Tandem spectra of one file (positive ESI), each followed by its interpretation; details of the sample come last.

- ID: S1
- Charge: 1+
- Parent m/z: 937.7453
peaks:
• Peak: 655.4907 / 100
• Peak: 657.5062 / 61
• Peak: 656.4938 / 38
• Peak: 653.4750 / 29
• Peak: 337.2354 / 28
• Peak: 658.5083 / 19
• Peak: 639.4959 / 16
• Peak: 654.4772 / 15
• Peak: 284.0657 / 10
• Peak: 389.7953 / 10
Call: Best ion formula, uncertain: C57H102NaO8+. Retention time: 2107 s.
Peaks: 337.2354: C18H34NaO4+; 639.4959: C39H68NaO5+; 653.4750: C39H66NaO6+; 655.4907: C39H68NaO6+; 657.5062: C39H70NaO6+

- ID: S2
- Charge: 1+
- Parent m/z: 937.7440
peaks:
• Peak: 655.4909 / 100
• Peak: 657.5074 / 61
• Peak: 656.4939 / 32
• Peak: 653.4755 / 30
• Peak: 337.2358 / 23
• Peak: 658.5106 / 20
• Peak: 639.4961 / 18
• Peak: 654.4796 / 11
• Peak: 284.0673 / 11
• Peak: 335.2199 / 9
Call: Best ion formula, uncertain: C57H100NaO8+. Retention time: 2139 s.

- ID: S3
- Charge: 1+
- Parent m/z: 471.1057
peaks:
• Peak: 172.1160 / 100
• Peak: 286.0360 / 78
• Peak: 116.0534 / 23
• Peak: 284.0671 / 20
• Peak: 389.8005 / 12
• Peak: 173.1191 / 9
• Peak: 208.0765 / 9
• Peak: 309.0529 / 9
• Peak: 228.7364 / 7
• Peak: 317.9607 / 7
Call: Ranked ion formulas (unconfirmed): C23H23N2O5S2+ 0.20. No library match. Retention time: 2163 s.

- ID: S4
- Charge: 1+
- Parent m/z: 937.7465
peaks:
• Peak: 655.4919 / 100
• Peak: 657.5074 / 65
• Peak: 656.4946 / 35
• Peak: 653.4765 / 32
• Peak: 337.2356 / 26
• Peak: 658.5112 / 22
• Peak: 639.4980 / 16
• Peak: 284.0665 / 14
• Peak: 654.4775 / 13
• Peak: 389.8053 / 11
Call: Best ion formula, uncertain: C57H102NaO8+. Retention time: 2180 s.
Peaks: 337.2356: C18H34NaO4+; 653.4765: C39H66NaO6+; 657.5074: C39H70NaO6+

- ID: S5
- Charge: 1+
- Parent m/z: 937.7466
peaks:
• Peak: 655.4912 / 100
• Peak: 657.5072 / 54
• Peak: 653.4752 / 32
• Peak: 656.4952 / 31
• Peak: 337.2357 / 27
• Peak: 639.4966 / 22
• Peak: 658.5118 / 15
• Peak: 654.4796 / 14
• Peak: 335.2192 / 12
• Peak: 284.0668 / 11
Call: Best ion formula, uncertain: C57H102NaO8+. Retention time: 2183 s.
Peaks: 335.2192: C18H32NaO4+; 337.2357: C18H34NaO4+; 639.4966: C39H68NaO5+; 653.4752: C39H66NaO6+; 655.4912: C39H68NaO6+; 657.5072: C39H70NaO6+

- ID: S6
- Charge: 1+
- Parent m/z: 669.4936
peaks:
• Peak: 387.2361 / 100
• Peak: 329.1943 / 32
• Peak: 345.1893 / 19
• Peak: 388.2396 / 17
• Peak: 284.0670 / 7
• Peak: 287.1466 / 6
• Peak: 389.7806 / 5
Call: Formula: undetermined. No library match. Retention time: 2206 s.

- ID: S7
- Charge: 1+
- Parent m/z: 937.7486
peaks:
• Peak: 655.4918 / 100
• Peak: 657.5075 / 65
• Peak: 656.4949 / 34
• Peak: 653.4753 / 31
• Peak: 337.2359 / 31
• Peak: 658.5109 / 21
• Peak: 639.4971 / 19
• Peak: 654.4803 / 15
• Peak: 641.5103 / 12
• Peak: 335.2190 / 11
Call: Best ion formula, uncertain: C57H102NaO8+. Retention time: 2234 s.
Peaks: 335.2190: C18H32NaO4+; 337.2359: C18H34NaO4+; 641.5103: C39H70NaO5+; 653.4753: C39H66NaO6+

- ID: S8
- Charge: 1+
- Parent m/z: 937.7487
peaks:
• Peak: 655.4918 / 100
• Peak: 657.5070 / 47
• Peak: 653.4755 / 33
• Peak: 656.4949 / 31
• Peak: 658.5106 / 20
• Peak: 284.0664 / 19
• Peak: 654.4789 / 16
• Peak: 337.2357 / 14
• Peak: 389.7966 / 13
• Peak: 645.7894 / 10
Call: Best ion formula, uncertain: C57H102NaO8+. Retention time: 2269 s.
Peaks: 337.2357: C18H34NaO4+; 653.4755: C39H66NaO6+; 655.4918: C39H68NaO6+; 657.5070: C39H70NaO6+

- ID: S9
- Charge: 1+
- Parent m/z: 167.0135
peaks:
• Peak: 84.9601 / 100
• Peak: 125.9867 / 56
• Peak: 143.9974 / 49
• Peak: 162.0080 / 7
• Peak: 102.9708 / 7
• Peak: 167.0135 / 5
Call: Likely inorganic or metal-containing ion. Retention time: 2274 s.

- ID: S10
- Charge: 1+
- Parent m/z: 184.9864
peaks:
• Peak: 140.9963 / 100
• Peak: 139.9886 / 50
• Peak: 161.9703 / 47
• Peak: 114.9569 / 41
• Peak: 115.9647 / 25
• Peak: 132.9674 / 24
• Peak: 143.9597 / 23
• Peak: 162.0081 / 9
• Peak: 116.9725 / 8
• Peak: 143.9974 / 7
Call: Likely inorganic or metal-containing ion. Retention time: 2278 s.

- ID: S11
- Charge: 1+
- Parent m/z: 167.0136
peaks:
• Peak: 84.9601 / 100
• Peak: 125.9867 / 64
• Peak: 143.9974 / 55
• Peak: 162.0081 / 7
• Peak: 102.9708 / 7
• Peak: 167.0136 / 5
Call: Likely inorganic or metal-containing ion. Retention time: 2280 s.

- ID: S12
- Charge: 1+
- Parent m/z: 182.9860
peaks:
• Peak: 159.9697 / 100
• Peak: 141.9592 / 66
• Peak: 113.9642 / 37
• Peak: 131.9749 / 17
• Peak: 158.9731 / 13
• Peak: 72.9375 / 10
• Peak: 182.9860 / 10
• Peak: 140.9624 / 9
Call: Likely inorganic or metal-containing ion. Retention time: 2281 s.

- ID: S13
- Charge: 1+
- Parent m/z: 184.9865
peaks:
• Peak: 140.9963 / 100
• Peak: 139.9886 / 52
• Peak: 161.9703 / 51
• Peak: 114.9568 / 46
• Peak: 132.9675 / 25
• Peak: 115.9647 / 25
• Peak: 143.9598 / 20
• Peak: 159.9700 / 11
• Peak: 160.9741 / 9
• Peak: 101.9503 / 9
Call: Likely inorganic or metal-containing ion. Retention time: 2287 s.

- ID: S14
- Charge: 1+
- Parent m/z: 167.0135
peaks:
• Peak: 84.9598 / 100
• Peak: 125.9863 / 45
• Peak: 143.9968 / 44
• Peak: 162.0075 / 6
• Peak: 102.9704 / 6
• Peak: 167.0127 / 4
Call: Likely inorganic or metal-containing ion. Retention time: 2302 s.

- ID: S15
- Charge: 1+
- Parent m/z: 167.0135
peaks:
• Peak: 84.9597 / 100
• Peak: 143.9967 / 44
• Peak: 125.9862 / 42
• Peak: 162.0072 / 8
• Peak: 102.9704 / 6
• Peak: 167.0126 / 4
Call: Likely inorganic or metal-containing ion. Retention time: 2306 s.

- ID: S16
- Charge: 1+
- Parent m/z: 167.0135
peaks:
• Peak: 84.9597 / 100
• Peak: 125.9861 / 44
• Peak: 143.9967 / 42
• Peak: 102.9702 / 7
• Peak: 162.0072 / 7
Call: Likely inorganic or metal-containing ion. Retention time: 2308 s.

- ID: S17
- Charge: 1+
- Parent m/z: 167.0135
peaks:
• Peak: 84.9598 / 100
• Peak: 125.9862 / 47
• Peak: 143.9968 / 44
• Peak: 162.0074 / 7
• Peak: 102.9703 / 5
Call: Likely inorganic or metal-containing ion. Retention time: 2311 s.

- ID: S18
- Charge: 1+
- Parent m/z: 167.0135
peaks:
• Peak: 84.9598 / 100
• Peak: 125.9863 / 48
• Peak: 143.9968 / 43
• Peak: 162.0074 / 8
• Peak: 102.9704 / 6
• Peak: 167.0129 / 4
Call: Likely inorganic or metal-containing ion. Retention time: 2313 s.

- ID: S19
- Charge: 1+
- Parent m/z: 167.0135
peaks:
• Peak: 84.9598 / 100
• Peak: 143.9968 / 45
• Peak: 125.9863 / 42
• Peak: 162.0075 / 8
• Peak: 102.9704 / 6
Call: Likely inorganic or metal-containing ion. Retention time: 2314 s.

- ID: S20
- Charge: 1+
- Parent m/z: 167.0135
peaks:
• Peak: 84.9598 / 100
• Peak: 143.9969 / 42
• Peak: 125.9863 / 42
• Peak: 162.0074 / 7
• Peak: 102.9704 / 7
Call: Likely inorganic or metal-containing ion. Retention time: 2317 s.

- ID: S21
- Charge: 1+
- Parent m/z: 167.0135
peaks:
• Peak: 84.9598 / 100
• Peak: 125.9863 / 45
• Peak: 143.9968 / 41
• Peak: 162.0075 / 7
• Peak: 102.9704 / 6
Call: Likely inorganic or metal-containing ion. Retention time: 2318 s.

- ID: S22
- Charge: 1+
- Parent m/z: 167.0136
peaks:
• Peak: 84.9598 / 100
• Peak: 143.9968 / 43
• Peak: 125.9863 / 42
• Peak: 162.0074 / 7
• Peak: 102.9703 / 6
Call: Likely inorganic or metal-containing ion. Retention time: 2320 s.

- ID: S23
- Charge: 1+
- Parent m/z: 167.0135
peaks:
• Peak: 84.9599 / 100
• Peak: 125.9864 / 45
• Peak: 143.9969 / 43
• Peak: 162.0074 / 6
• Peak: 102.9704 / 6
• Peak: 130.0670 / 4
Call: Likely inorganic or metal-containing ion. Retention time: 2349 s.

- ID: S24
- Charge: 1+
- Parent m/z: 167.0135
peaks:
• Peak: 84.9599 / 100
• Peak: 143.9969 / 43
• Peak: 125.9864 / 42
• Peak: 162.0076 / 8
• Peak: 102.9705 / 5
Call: Likely inorganic or metal-containing ion. Retention time: 2351 s.

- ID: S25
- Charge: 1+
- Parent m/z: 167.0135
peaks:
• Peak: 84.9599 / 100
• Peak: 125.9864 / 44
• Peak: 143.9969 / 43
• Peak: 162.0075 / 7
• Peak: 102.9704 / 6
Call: Likely inorganic or metal-containing ion. Retention time: 2353 s.

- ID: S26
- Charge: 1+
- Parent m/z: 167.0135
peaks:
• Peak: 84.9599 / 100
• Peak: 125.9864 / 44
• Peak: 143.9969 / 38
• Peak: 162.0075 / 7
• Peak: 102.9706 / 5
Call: Likely inorganic or metal-containing ion. Retention time: 2373 s.

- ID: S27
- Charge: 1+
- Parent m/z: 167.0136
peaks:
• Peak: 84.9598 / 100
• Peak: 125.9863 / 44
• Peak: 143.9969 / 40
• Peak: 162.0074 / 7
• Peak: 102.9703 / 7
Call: Likely inorganic or metal-containing ion. Retention time: 2381 s.

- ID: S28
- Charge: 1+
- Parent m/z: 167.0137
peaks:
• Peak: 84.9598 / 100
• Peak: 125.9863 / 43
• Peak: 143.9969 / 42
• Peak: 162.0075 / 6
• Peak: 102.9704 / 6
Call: Likely inorganic or metal-containing ion. Retention time: 2384 s.

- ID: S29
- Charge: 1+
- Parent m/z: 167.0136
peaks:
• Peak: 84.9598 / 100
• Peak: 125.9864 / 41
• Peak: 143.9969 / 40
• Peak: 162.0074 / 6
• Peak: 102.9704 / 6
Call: Likely inorganic or metal-containing ion. Retention time: 2389 s.

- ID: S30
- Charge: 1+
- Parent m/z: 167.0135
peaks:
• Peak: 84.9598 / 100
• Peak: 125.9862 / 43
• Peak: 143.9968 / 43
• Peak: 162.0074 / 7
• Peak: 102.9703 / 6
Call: Likely inorganic or metal-containing ion. Retention time: 2391 s.

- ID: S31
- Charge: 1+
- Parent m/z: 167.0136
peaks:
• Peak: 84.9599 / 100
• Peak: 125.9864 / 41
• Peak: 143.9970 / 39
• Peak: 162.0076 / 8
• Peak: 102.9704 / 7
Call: Likely inorganic or metal-containing ion. Retention time: 2402 s.

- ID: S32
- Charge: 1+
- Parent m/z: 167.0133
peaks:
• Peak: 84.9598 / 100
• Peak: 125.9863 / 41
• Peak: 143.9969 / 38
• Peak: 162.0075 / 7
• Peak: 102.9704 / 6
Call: Likely inorganic or metal-containing ion. Retention time: 2435 s.

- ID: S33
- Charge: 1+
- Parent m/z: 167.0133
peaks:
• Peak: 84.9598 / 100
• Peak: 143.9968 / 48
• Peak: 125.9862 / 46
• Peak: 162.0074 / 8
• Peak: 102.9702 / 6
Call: Likely inorganic or metal-containing ion. Retention time: 2442 s.

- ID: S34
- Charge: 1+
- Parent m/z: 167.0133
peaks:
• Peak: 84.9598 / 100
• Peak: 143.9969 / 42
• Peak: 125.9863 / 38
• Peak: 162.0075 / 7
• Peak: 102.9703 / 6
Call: Likely inorganic or metal-containing ion. Retention time: 2458 s.

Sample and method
Organism: Pseudonocardia
Strain: KRD179
Data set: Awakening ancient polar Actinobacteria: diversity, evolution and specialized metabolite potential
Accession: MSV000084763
